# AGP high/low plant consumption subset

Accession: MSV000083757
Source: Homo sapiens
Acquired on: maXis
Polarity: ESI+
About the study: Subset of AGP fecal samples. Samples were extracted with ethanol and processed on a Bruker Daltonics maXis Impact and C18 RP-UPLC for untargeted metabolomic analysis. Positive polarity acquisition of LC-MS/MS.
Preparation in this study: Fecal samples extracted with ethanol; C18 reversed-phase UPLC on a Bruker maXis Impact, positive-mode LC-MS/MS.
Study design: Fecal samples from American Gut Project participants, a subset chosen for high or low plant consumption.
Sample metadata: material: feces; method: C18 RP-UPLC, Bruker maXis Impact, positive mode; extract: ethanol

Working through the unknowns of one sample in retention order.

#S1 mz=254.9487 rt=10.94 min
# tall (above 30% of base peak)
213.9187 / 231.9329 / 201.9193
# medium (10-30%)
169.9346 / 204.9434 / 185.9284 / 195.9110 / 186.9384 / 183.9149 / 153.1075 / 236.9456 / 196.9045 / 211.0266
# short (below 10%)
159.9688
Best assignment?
Likely inorganic or metal-containing ion.

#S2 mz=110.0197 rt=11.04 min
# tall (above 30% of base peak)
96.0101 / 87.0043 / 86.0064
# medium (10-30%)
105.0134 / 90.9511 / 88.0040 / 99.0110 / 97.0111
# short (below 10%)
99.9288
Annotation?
Likely magnesium adduct ion: MgC2H4N3O+. A better scan would help confirm this.

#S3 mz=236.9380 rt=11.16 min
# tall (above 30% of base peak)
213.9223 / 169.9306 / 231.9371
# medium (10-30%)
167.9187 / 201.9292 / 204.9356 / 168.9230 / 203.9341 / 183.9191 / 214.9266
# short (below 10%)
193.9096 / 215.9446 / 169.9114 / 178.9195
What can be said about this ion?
Likely inorganic or metal-containing ion.

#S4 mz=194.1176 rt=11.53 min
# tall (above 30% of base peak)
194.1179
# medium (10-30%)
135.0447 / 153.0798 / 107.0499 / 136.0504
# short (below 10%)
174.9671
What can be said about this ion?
Best ion formula, uncertain: C11H16NO2+.

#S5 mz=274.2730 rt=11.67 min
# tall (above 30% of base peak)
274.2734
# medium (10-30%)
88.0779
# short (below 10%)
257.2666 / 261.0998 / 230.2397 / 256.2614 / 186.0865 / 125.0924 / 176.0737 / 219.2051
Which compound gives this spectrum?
Best ion formula, uncertain: C16H36NO2+.

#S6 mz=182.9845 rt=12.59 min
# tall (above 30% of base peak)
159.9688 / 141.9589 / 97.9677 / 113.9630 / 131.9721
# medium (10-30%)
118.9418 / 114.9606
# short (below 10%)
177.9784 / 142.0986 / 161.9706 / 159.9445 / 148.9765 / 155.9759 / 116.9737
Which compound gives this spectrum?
Likely inorganic or metal-containing ion.

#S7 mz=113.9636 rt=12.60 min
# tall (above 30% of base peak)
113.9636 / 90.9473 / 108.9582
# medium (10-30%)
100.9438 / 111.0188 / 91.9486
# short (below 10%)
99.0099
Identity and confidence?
Likely inorganic or metal-containing ion.

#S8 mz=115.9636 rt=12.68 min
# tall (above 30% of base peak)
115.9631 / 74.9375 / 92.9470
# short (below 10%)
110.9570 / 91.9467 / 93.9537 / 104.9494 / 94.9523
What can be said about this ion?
Likely inorganic or metal-containing ion.

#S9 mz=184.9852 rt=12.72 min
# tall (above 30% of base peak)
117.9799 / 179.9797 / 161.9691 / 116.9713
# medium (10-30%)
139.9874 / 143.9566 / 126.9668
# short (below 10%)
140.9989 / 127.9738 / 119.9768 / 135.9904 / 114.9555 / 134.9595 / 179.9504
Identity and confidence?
Likely inorganic or metal-containing ion.

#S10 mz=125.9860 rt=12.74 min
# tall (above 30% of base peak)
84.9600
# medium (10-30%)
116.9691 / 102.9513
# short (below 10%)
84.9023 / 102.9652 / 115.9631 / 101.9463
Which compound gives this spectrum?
Likely inorganic or metal-containing ion.

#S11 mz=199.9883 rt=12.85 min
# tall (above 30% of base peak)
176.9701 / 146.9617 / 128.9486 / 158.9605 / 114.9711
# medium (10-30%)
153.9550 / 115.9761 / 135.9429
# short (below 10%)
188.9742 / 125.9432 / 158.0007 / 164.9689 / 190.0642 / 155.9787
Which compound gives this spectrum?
Likely inorganic or metal-containing ion.

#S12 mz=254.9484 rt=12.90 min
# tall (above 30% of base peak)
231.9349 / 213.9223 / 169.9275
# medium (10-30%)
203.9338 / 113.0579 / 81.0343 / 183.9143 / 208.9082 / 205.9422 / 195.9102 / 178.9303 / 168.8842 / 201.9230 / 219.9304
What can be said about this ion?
Likely inorganic or metal-containing ion.

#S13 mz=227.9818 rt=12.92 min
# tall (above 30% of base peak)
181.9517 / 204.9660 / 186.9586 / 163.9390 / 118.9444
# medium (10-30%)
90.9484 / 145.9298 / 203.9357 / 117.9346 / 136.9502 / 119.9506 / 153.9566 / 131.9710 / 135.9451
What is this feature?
Likely inorganic or metal-containing ion.

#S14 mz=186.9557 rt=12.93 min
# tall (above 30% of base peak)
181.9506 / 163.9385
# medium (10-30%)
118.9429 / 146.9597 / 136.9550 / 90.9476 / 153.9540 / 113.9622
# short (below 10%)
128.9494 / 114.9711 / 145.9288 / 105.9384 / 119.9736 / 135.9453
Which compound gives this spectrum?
Likely inorganic or metal-containing ion.

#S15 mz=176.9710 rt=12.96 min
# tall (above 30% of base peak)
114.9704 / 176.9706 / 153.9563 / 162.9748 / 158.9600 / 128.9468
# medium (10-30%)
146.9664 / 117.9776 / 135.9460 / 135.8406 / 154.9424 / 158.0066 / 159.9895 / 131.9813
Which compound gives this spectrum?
Tentatively Medronic acid, O=P(O)(O)CP(=O)(O)O (CH6O6P2, [M+H]+). Much of the strong signal is not assigned to this ion.
